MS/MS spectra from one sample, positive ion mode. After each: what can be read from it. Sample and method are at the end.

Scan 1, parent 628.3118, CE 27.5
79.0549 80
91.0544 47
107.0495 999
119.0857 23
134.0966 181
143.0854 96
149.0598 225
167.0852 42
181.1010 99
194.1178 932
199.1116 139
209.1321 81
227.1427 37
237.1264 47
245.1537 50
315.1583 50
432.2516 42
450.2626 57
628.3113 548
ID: Tentative composition C34H46NO10+.
Peaks: 628.3113 C34H46NO10+ (precursor); 245.1537 C16H21O2+; 209.1321 C16H17+; 199.1116 C14H15O+; 194.1178 C11H16NO2+; 181.1010 C14H13+; 167.0852 C13H11+; 149.0598 C9H9O2+; 143.0854 C11H11+; 134.0966 C9H12N+; 107.0495 C7H7O+; 91.0544 C7H7+; 79.0549 C6H7+

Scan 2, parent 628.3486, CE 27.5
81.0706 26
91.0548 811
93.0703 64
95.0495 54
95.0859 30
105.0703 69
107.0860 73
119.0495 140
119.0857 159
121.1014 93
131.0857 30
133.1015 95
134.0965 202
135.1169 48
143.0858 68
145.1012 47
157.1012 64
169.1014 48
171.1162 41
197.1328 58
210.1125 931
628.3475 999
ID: Tentatively C=C1C(OC(=O)C(O)C(c2ccccc2)N(C)C)CC(O)C2(C)C1CC1CC(OC(C)=O)C(C)=C(C(OC(C)=O)C2O)C1(C)C or a related isomer (C35H49NO9, [M+H]+). Likely class: Prenol lipids.
Peaks: 628.3475 C35H50NO9+ (precursor); 210.1125 C11H16NO3+; 197.1328 C15H17+; 171.1162 C13H15+; 169.1014 C13H13+; 157.1012 C12H13+; 145.1012 C11H13+; 143.0858 C11H11+; 135.1169 C10H15+; 134.0965 C9H12N+; 133.1015 C10H13+; 121.1014 C9H13+; 119.0857 C9H11+; 119.0495 C8H7O+; 107.0860 C8H11+; 105.0703 C8H9+; 95.0495 C6H7O+; 93.0703 C7H9+; 91.0548 C7H7+

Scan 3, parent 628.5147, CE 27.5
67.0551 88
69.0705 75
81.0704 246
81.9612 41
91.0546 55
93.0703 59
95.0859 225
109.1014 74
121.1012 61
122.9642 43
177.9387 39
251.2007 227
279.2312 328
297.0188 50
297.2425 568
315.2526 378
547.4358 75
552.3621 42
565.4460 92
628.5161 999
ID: Tentative composition C36H70NO7+.
Peaks: 628.5161 C36H70NO7+ (precursor); 565.4460 C34H61O6+ loss of C2H9NO; 547.4358 C34H59O5+ loss of C2H11NO2; 315.2526 C18H35O4+; 297.2425 C18H33O3+; 279.2312 C18H31O2+; 251.2007 C16H27O2+; 121.1012 C9H13+; 109.1014 C8H13+; 95.0859 C7H11+; 93.0703 C7H9+; 91.0546 C7H7+; 81.0704 C6H9+; 69.0705 C5H9+; 67.0551 C5H7+

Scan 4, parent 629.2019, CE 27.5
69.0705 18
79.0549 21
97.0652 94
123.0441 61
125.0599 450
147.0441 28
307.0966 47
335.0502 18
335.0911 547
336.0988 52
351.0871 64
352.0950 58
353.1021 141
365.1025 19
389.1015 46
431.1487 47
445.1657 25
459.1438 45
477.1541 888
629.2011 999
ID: Tentative composition C35H33O11+.
Peaks: 629.2011 C35H33O11+ (precursor); 477.1541 C27H25O8+ loss of C8H8O3; 459.1438 C27H23O7+ loss of C8H10O4; 431.1487 C26H23O6+ loss of C9H10O5; 389.1015 C23H17O6+; 353.1021 C20H17O6+; 351.0871 C20H15O6+; 335.0911 C20H15O5+; 307.0966 C19H15O4+; 125.0599 C7H9O2+; 123.0441 C7H7O2+; 97.0652 C6H9O+

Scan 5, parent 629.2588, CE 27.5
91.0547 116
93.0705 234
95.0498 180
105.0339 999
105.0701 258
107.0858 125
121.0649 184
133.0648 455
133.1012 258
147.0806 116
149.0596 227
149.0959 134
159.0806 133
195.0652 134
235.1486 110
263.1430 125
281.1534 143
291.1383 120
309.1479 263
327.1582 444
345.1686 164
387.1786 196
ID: Tentatively 7-Acetylbaccatin III, CC(=O)OC1C(=O)C2(C)C(OC(C)=O)CC3OCC3(OC(C)=O)C2C(OC(=O)c2ccccc2)C2(O)CC(O)C(C)=C1C2(C)C or a related isomer (C33H40O12, [M+H]+).
Structure candidates for C33H40O12 [M+H]+, most likely first: 25% 7-Acetylbaccatin III, CC(=O)OC1C(=O)C2(C)C(OC(C)=O)CC3OCC3(OC(C)=O)C2C(OC(=O)c2ccccc2)C2(O)CC(O)C(C)=C1C2(C)C; 8% C=CCOC(=O)OC1C(=O)C2(C)C(O)CC3OCC3(OC(C)=O)C2C(OC(=O)c2ccccc2)C2(O)CC(O)C(C)=C1C2(C)C; 6% CC(=O)OCCC1OCC1(OC(C)=O)C1C(C)=C(OC(C)=O)C(=O)C2=C(C)C(O)CC(O)(C1OC(=O)c1ccccc1)C2(C)C; 61% other
Peaks: 309.1479 C20H21O3+; 291.1383 C20H19O2+; 281.1534 C19H21O2+; 263.1430 C19H19O+; 235.1486 C18H19+; 195.0652 C10H11O4+; 159.0806 C11H11O+; 149.0959 C10H13O+; 149.0596 C9H9O2+; 147.0806 C10H11O+; 133.1012 C10H13+; 133.0648 C9H9O+; 121.0649 C8H9O+; 107.0858 C8H11+; 105.0701 C8H9+; 105.0339 C7H5O+; 95.0498 C6H7O+; 93.0705 C7H9+; 91.0547 C7H7+

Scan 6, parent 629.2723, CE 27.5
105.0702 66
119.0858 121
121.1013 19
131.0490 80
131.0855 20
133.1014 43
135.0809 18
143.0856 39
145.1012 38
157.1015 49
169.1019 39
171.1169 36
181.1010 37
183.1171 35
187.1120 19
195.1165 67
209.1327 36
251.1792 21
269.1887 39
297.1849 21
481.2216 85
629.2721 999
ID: Low-mass fragments fit 171.1169 C13H15+, 157.1015 C12H13+, 145.1012 C11H13+, 143.0856 C11H11+, 135.0809 C9H11O+, 133.1014 C10H13+, 131.0855 C10H11+, 131.0490 C9H7O+, 121.1013 C9H13+, 119.0858 C9H11+, 105.0702 C8H9+. Candidate ion formulas, none certain: C30H46O12P+, score 0.33.

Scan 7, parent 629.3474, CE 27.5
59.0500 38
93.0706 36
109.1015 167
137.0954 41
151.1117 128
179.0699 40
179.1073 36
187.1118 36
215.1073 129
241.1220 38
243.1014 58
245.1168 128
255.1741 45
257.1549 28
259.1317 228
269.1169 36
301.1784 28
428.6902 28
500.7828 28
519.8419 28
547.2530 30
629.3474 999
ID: Low-mass fragments fit 151.1117 C10H15O+, 109.1015 C8H13+.

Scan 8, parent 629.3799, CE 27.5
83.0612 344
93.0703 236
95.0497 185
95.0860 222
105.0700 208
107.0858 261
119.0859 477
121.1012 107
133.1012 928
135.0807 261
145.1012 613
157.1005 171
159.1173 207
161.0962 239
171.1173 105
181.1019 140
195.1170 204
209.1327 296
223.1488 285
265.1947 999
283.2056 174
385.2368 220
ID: Low-mass fragments fit 171.1173 C13H15+, 159.1173 C12H15+, 145.1012 C11H13+, 135.0807 C9H11O+, 133.1012 C10H13+, 121.1012 C9H13+, 119.0859 C9H11+, 107.0858 C8H11+, 105.0700 C8H9+, 95.0860 C7H11+, 95.0497 C6H7O+, 93.0703 C7H9+. Candidate ion formulas, none certain: C35H53N2O8+, score 0.44.

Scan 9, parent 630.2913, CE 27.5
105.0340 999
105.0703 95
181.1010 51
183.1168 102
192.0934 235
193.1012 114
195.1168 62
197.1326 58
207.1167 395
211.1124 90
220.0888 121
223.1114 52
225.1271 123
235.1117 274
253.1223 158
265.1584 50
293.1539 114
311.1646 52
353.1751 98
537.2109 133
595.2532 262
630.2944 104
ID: Tentative composition C33H44NO11+.
Peaks: 630.2944 C33H44NO11+ (precursor); 595.2532 C33H39O10+ loss of H2O + NH3; 537.2109 C30H33O9+ loss of C3H11NO2; 353.1751 C22H25O4+; 311.1646 C20H23O3+; 293.1539 C20H21O2+; 265.1584 C19H21O+; 253.1223 C17H17O2+; 235.1117 C17H15O+; 225.1271 C16H17O+; 223.1114 C16H15O+; 220.0888 C16H12O+•; 211.1124 C15H15O+; 207.1167 C16H15+; 197.1326 C15H17+; 195.1168 C15H15+; 193.1012 C15H13+; 192.0934 C15H12+•; 183.1168 C14H15+; 181.1010 C14H13+; 105.0703 C8H9+; 105.0340 C7H5O+

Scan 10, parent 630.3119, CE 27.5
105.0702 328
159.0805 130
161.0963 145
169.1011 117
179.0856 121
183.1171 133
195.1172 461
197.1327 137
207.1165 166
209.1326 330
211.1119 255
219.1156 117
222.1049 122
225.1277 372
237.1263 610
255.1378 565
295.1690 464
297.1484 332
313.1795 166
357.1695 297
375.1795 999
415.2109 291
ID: Tentative composition C30H48NO13+.
Structure candidates for C30H44O13 [M+NH4]+, most likely first: 10% CCCC(=O)OC1CC(OC(C)=O)C2(C)C(OC(C)=O)CC(O)C(C)C2C(OC(C)=O)C2(O)C(C=C1C)OC(=O)C2(C)O; 90% other
Peaks: 375.1795 C21H27O6+; 313.1795 C20H25O3+; 297.1484 C19H21O3+; 295.1690 C20H23O2+; 255.1378 C17H19O2+; 225.1277 C16H17O+; 222.1049 C16H14O+•; 211.1119 C15H15O+; 209.1326 C16H17+; 207.1165 C16H15+; 197.1327 C15H17+; 195.1172 C15H15+; 183.1171 C14H15+; 179.0856 C14H11+; 169.1011 C13H13+; 161.0963 C11H13O+; 159.0805 C11H11O+; 105.0702 C8H9+

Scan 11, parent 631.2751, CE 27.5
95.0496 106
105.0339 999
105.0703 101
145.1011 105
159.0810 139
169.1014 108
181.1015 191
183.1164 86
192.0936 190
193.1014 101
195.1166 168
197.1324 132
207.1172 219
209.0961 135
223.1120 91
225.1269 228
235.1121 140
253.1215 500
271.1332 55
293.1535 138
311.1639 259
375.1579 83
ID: Tentatively CC(=O)OC1CC2(O)C(OC(=O)c3ccccc3)C3C4(OC(C)=O)COC4CC(O)C3(C)C(O)C(OC(C)=O)C(=C1C)C2(C)C or a related isomer (C33H42O12, [M+H]+).
Structure candidates for C33H42O12 [M+H]+, most likely first: 10% CC(=O)OC1CC2(O)C(OC(=O)c3ccccc3)C3C4(OC(C)=O)COC4CC(O)C3(C)C(O)C(OC(C)=O)C(=C1C)C2(C)C; 90% other
Peaks: 311.1639 C20H23O3+; 293.1535 C20H21O2+; 271.1332 C17H19O3+; 235.1121 C17H15O+; 225.1269 C16H17O+; 223.1120 C16H15O+; 209.0961 C15H13O+; 207.1172 C16H15+; 197.1324 C15H17+; 195.1166 C15H15+; 193.1014 C15H13+; 192.0936 C15H12+•; 183.1164 C14H15+; 181.1015 C14H13+; 169.1014 C13H13+; 159.0810 C11H11O+; 145.1011 C11H13+; 105.0703 C8H9+; 105.0339 C7H5O+; 95.0496 C6H7O+

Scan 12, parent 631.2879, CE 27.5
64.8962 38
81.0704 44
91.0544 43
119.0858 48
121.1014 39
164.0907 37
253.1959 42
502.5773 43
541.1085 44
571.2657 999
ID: Candidate ion formulas, none certain: C35H44NaO9+, score 0.51. The first would be C35H44O9 as [M+Na]+. Assuming C35H44NaO9+: assigned ions: 571.2657 C33H40NaO7+, 253.1959 C19H25+, 119.0858 C9H11+, 91.0544 C7H7+, 81.0704 C6H9+.

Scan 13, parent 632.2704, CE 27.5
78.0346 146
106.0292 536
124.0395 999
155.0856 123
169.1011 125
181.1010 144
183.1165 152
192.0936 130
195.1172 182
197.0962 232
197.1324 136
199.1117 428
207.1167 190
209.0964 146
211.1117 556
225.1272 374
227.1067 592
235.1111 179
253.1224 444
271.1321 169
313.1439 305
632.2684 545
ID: Tentative composition C32H42NO12+.
Peaks: 632.2684 C32H42NO12+ (precursor); 313.1439 C19H21O4+; 271.1321 C17H19O3+; 253.1224 C17H17O2+; 235.1111 C17H15O+; 227.1067 C15H15O2+; 225.1272 C16H17O+; 211.1117 C15H15O+; 209.0964 C15H13O+; 207.1167 C16H15+; 199.1117 C14H15O+; 197.1324 C15H17+; 197.0962 C14H13O+; 195.1172 C15H15+; 192.0936 C15H12+•; 183.1165 C14H15+; 181.1010 C14H13+; 169.1011 C13H13+; 155.0856 C12H11+; 124.0395 C6H6NO2+; 106.0292 C6H4NO+; 78.0346 C5H4N+

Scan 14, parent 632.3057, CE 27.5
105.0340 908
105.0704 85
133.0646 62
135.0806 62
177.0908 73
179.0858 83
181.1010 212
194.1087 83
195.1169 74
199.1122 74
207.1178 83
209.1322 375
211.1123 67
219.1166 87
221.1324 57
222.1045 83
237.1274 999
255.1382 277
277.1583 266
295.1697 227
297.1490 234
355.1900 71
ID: Low-mass fragments fit 135.0806 C9H11O+, 133.0646 C9H9O+, 105.0704 C8H9+. Candidate ion formulas, none certain: C33H46NO11+, score 0.23.

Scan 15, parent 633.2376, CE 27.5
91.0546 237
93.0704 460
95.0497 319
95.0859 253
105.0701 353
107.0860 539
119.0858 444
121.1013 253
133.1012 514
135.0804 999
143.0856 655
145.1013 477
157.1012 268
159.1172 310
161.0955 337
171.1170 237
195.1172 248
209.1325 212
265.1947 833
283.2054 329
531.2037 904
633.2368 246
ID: Low-mass fragments fit 171.1170 C13H15+, 159.1172 C12H15+, 157.1012 C12H13+, 145.1013 C11H13+, 143.0856 C11H11+, 135.0804 C9H11O+, 133.1012 C10H13+, 121.1013 C9H13+, 119.0858 C9H11+, 107.0860 C8H11+, 105.0701 C8H9+, 95.0859 C7H11+, 95.0497 C6H7O+, 93.0704 C7H9+, 91.0546 C7H7+. Candidate ion formulas, none certain: C32H41O11S+, score 0.13.

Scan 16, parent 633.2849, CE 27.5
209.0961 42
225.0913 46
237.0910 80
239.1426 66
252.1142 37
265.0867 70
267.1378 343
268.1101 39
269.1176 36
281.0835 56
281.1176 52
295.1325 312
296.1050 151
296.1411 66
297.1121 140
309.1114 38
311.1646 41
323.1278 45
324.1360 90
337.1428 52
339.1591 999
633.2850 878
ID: Candidate ion formulas, none certain: C40H41O7+, score 0.74. The first would be C40H40O7 as [M+H]+. Assuming C40H41O7+: main product ions: 339.1591 C21H23O4+, 337.1428 C21H21O4+, 323.1278 C20H19O4+, 311.1646 C20H23O3+, 297.1121 C18H17O4+, 295.1325 C19H19O3+, 281.1176 C18H17O3+, 267.1378 C18H19O2+, 265.0867 C17H13O3+, 239.1426 C17H19O+, 237.0910 C16H13O2+, 225.0913 C15H13O2+, 209.0961 C15H13O+.

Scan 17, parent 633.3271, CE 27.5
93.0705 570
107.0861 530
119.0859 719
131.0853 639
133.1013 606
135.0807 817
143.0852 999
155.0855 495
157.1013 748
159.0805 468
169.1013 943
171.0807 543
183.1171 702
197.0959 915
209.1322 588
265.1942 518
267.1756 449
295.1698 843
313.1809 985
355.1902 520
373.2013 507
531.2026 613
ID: Tentative composition C34H49O11+.
Peaks: 373.2013 C22H29O5+; 355.1902 C22H27O4+; 313.1809 C20H25O3+; 295.1698 C20H23O2+; 209.1322 C16H17+; 197.0959 C14H13O+; 183.1171 C14H15+; 171.0807 C12H11O+; 169.1013 C13H13+; 159.0805 C11H11O+; 157.1013 C12H13+; 155.0855 C12H11+; 143.0852 C11H11+; 135.0807 C9H11O+; 133.1013 C10H13+; 131.0853 C10H11+; 119.0859 C9H11+; 107.0861 C8H11+; 93.0705 C7H9+

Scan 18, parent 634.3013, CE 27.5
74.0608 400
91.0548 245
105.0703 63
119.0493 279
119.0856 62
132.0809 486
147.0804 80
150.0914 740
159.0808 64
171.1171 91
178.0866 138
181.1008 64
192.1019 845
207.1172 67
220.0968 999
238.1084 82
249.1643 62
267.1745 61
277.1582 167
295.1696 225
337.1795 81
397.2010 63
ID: Candidate ion formulas, none certain: C36H44NO9+, score 0.51. Assuming C36H44NO9+: main product ions: 397.2010 C24H29O5+, 337.1795 C22H25O3+, 295.1696 C20H23O2+, 277.1582 C20H21O+, 267.1745 C19H23O+, 249.1643 C19H21+, 238.1084 C12H16NO4+, 220.0968 C12H14NO3+, 207.1172 C16H15+, 192.1019 C11H14NO2+, 181.1008 C14H13+, 178.0866 C10H12NO2+, 171.1171 C13H15+, 159.0808 C11H11O+, 150.0914 C9H12NO+, 147.0804 C10H11O+, 132.0809 C9H10N+, 119.0856 C9H11+, 119.0493 C8H7O+, 105.0703 C8H9+, 91.0548 C7H7+, 74.0608 C3H8NO+.

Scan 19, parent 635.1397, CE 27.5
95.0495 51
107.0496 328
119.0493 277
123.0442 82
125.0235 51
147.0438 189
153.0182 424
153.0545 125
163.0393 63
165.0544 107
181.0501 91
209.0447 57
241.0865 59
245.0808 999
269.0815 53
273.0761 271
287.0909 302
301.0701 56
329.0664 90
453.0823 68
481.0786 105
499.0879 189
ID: Likely formula C32H26O14 ([M+H]+, ion C32H27O14+).
Peaks: 499.0879 C24H19O12+ loss of C8H8O2; 453.0823 C23H17O10+ loss of C9H10O4; 329.0664 C17H13O7+; 301.0701 C16H13O6+; 287.0909 C16H15O5+; 273.0761 C15H13O5+; 269.0815 C16H13O4+; 245.0808 C14H13O4+; 241.0865 C15H13O3+; 209.0447 C10H9O5+; 181.0501 C9H9O4+; 165.0544 C9H9O3+; 163.0393 C9H7O3+; 153.0545 C8H9O3+; 153.0182 C7H5O4+; 147.0438 C9H7O2+; 125.0235 C6H5O3+; 123.0442 C7H7O2+; 119.0493 C8H7O+; 107.0496 C7H7O+; 95.0495 C6H7O+

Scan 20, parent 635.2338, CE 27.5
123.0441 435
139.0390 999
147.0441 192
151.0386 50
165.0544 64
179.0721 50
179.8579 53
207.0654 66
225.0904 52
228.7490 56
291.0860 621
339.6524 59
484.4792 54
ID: Tentative composition C31H39O14+.
Peaks: 291.0860 C15H15O6+; 225.0904 C15H13O2+; 207.0654 C11H11O4+; 165.0544 C9H9O3+; 151.0386 C8H7O3+; 147.0441 C9H7O2+; 139.0390 C7H7O3+; 123.0441 C7H7O2+

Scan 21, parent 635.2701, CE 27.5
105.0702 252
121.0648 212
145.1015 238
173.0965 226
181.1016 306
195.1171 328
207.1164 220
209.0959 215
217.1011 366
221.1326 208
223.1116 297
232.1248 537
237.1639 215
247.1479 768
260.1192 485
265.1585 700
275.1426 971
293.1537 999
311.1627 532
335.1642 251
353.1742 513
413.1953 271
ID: Likely formula C32H42O13 ([M+H]+, ion C32H43O13+).
Peaks: 413.1953 C24H29O6+; 353.1742 C22H25O4+; 335.1642 C22H23O3+; 293.1537 C20H21O2+; 275.1426 C20H19O+; 265.1585 C19H21O+; 260.1192 C19H16O+•; 247.1479 C19H19+; 237.1639 C18H21+; 232.1248 C18H16+•; 223.1116 C16H15O+; 221.1326 C17H17+; 217.1011 C17H13+; 209.0959 C15H13O+; 207.1164 C16H15+; 195.1171 C15H15+; 181.1016 C14H13+; 173.0965 C12H13O+; 145.1015 C11H13+; 121.0648 C8H9O+; 105.0702 C8H9+

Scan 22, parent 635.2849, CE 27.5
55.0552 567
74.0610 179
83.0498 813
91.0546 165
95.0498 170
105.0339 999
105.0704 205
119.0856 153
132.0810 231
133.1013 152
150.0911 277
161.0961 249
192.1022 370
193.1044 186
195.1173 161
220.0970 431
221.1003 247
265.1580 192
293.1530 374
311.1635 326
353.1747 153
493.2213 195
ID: Tentative composition C36H43O10+.
Structure candidates for C36H42O10 [M+H]+, most likely first: 14% CC=C(C)C(=O)OC1C(C)=CC23C(=O)C(C=C(COC(C)=O)C(OC(C)=O)C12O)C1C(CC3C)C1(C)COC(=O)c1ccccc1; 86% other
Peaks: 493.2213 C29H33O7+ loss of C7H10O3; 353.1747 C22H25O4+; 311.1635 C20H23O3+; 293.1530 C20H21O2+; 265.1580 C19H21O+; 195.1173 C15H15+; 161.0961 C11H13O+; 133.1013 C10H13+; 119.0856 C9H11+; 105.0704 C8H9+; 105.0339 C7H5O+; 95.0498 C6H7O+; 91.0546 C7H7+; 83.0498 C5H7O+; 55.0552 C4H7+

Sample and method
Species named by the depositors: Taxus wallichiana var. chinensis
Instrument: Q Exactive
Dataset: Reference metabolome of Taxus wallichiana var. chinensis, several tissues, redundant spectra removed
